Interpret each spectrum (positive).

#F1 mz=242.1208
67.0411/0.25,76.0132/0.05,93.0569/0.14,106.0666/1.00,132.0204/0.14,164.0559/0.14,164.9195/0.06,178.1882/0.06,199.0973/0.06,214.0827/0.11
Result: Best ion formula, uncertain: C12H20NO2S+. This scan alone may not settle the call. Elutes at 400 s.

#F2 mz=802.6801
184.0721/1.00 = C5H15NO4P+,420.8105/0.25,427.0750/0.09,520.4366/0.08,544.2621/0.07,603.7833/0.11,659.5962/0.12,731.4500/0.06,760.0926/0.13,802.6711/0.20 = C45H93N3O6P+ precursor
Result: A weak lead: SM 40:2;O2, C45H89N2O6P, [M+NH4]+. (p = 0.65). Elutes at 440 s.

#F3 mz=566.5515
44.0483/0.30 = C2H6N+,62.0601/0.14 = C2H8NO+,107.0688/0.21 = C4H11O3+,278.9896/0.07,282.2755/0.50,282.3245/0.12,300.2838/0.13,310.3085/1.00 = C20H40NO+,311.3138/0.14,328.3152/0.30
Result: A weak lead: Cer 36:1;O2, C36H71NO3, [M+H]+. (p = 0.58). Elutes at 432 s.

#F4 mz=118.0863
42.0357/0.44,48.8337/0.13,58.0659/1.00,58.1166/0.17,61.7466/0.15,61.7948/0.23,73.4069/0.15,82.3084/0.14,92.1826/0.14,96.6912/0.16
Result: The ion is C5H12NO2+. Some main peaks are unassigned, so the spectrum may be mixed. Elutes at 385 s.

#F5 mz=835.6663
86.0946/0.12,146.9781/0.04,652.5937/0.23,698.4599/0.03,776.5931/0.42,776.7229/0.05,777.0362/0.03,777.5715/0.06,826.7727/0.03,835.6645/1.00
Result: Best ion formula, uncertain: C47H93N2NaO6P+. Elutes at 410 s.

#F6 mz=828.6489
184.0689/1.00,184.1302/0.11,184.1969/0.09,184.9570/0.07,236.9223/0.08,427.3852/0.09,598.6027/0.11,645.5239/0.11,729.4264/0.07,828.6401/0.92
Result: Best ion formula, uncertain: C47H91NO8P+. Elutes at 406 s.

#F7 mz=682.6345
60.0430/0.35,282.2872/0.36,318.2934/0.09,382.3685/0.10,424.3713/0.13,424.4040/0.10,646.6298/0.17,664.6199/1.00 = C42H82NO4+,665.6268/0.12,682.6251/0.18 = C42H84NO5+ precursor
Result: Probably Cer 42:1;O4, C42H83NO5, as [M+H]+. (p = 0.75). Elutes at 429 s.

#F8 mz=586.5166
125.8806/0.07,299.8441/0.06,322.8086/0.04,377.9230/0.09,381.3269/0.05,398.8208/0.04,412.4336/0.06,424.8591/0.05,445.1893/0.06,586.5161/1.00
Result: Best ion formula, uncertain: C36H69NNaO3+. This ion alone may not settle the call. Elutes at 395 s.

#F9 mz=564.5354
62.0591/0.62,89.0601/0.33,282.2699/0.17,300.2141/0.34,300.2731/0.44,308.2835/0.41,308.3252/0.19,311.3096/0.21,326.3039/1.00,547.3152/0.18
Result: Best ion formula, uncertain: C36H70NO3+. Some main peaks are unassigned, so the spectrum may be mixed. Elutes at 396 s.

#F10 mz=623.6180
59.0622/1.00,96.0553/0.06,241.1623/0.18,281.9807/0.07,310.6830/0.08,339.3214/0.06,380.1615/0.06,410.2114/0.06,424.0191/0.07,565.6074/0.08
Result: Not annotated. Elutes at 401 s.

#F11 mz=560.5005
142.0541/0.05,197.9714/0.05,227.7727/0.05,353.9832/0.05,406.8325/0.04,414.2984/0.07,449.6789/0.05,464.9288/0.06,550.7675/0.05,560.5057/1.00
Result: Reads as inorganic or metal-containing ion. (p = 0.65). Elutes at 392 s.

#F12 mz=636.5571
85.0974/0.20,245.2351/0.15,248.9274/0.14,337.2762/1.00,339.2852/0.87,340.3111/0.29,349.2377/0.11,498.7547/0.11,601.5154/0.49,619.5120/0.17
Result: The ion is C39H74NO5+. Elutes at 395 s.

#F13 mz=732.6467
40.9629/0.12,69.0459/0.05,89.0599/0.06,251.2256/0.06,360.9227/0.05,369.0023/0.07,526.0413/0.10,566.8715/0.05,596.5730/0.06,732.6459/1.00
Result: The ion is C44H87NNaO5+. This ion alone may not settle the call. Elutes at 441 s.

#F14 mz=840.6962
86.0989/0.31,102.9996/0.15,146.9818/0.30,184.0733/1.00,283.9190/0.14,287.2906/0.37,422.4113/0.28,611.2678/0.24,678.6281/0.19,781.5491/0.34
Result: Best ion formula, uncertain: C48H95N3O6P+. Elutes at 418 s.

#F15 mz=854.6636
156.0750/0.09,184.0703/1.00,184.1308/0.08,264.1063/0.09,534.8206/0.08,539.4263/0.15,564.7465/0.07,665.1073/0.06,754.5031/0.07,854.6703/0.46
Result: Best ion formula, uncertain: C49H93NO8P+. Elutes at 407 s.

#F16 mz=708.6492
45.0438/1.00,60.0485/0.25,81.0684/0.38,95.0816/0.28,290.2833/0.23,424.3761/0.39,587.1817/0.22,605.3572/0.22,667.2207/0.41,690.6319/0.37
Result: Best ion formula, uncertain: C44H86NO5+. Some main peaks are unassigned, so the spectrum may be mixed. Elutes at 427 s.

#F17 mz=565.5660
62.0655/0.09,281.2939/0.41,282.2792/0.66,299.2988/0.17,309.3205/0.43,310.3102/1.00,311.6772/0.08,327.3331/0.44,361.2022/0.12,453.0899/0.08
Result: Best ion formula, uncertain: C36H73N2O2+. The call may need more than this one scan. Elutes at 400 s.

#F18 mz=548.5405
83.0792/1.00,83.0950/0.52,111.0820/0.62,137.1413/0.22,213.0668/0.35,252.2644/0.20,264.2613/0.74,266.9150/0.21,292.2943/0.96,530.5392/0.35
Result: The ion is C36H70NO2+. This ion alone may not settle the call. Some main peaks are unassigned, so the spectrum may be mixed. Elutes at 389 s.

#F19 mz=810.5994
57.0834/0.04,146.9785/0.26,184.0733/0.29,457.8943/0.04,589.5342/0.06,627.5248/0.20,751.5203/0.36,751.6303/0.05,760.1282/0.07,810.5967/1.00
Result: Best ion formula, uncertain: C46H85NO8P+. Elutes at 373 s.

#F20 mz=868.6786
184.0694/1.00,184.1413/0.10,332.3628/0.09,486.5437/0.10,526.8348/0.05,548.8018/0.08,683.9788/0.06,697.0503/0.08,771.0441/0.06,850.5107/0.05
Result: Best ion formula, uncertain: C50H95NO8P+. Elutes at 438 s.

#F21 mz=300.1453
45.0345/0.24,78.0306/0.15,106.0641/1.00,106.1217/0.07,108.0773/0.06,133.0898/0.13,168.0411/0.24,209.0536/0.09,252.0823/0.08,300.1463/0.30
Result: Tentative formulas, best first: C14H22NO6+ (score 0.28, explains 38%). Elutes at 404 s.

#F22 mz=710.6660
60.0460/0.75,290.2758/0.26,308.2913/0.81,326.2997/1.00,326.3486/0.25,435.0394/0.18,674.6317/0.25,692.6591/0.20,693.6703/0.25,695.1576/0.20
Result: The ion is C44H88NO5+. Some main peaks are unassigned, so the spectrum may be mixed. Elutes at 429 s.

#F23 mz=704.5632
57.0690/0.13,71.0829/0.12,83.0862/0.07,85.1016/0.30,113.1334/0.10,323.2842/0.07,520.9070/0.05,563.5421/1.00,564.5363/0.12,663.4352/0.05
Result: Neutral losses: C2H8NO4P to 563.5421. Elutes at 375 s.

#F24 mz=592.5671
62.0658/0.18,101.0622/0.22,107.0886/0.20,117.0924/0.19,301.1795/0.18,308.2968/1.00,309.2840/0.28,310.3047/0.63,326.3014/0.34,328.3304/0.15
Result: Best ion formula, uncertain: C38H74NO3+. Some main peaks are unassigned, so the spectrum may be mixed. Elutes at 437 s.

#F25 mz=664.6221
60.0443/1.00 = C2H6NO+,95.0883/0.06,262.2498/0.11,263.2325/0.29,280.2620/0.95 = C18H34NO+,298.2751/0.14,342.3015/0.06,384.3793/0.12,426.3900/0.18,646.6115/0.19 = C42H80NO3+
Result: A weak lead: Cer 42:2;O3, C42H81NO4, [M+H]+. (p = 0.68). Elutes at 424 s.

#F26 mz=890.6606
97.1002/0.04 = C7H13+,685.5933/0.05,686.5857/0.05,707.5819/0.30,728.6998/0.05,748.7964/0.04,767.0612/0.04,809.4989/0.06,831.5845/0.41 = C47H85NaO8P+,890.6545/1.00 = C50H94NNaO8P+ precursor
Result: Best ion formula, uncertain: C50H94NNaO8P+. (p = 0.67). Elutes at 426 s.

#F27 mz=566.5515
155.0392/0.07,252.2669/0.18 = C17H34N+,264.2703/0.78,265.2662/0.14,280.2951/0.20,282.2877/0.10,292.2976/1.00 = C20H38N+,310.3082/0.28 = C20H40NO+,530.5432/0.11,548.5389/0.10
Result: Probably Cer 36:1;O2, C36H71NO3, as [M+H]+. (p = 0.75). Elutes at 387 s.

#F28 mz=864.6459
86.0969/0.09 = C5H12N+,97.1043/0.03,146.9806/0.15 = C2H5NaO4P+,607.0297/0.03,659.6028/0.03,681.5659/0.17,805.5688/0.29 = C45H83NaO8P+,806.5884/0.03,810.5656/0.05,864.6437/1.00 = C48H92NNaO8P+ precursor
Result: Probably PC 40:2, C48H92NO8P, as [M+Na]+. (p = 0.75). Elutes at 427 s.

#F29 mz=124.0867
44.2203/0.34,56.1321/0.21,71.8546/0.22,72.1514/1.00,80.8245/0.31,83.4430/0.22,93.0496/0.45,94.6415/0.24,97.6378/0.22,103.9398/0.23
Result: Best ion formula, uncertain: C6H10N3+. Some main peaks are unassigned, so the spectrum may be mixed. Elutes at 414 s.

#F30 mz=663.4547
407.3723/0.06,439.2080/0.13,495.2685/1.00,495.4216/0.06,495.9994/0.07,496.2734/0.09,551.3270/0.87 = C34H48O4P+,552.3334/0.06,561.2845/0.12,607.3882/0.76 = C38H56O4P+
Result: Best ion formula, uncertain: C42H64O4P+. The call may need more than this one scan. (p = 0.59). Elutes at 369 s.
Ranked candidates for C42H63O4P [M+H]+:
  0.45 Tris(2,4-di-tert-butylphenyl)phosphate, CC(C)(C)c1ccc(OP(=O)(Oc2ccc(C(C)(C)C)cc2C(C)(C)C)Oc2ccc(C(C)(C)C)cc2C(C)(C)C)c(C(C)(C)C)c1
  0.55 other

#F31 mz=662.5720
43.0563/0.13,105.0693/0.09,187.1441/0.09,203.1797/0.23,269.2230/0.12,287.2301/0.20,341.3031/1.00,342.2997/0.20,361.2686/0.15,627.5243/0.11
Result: C41H76NO5+; most likely C41H72O5 as [M+NH4]+. No structure assigned. Elutes at 424 s.

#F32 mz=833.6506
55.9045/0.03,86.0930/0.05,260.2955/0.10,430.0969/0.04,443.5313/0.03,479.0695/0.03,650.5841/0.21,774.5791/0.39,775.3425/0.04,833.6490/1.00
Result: Best ion formula, uncertain: C47H91N2NaO6P+. Elutes at 376 s.

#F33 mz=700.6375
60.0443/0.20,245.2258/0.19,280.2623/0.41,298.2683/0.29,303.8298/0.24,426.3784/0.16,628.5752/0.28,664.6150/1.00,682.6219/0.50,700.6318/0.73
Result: Neutral losses: H2O to 682.6219. Elutes at 426 s.

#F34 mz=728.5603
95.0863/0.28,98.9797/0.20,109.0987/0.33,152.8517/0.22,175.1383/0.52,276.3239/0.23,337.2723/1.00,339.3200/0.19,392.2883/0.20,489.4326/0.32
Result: Best ion formula, uncertain: C41H79NO7P+. Elutes at 381 s.

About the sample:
This injection: method: Q-TOF LC-MS/MS positive mode; run type: pooled QC
Data set: Metabolomics Workbench ST000330 - GNPS - Effects of Zinc on GI tract metabolites (Part 1: Esophagus)
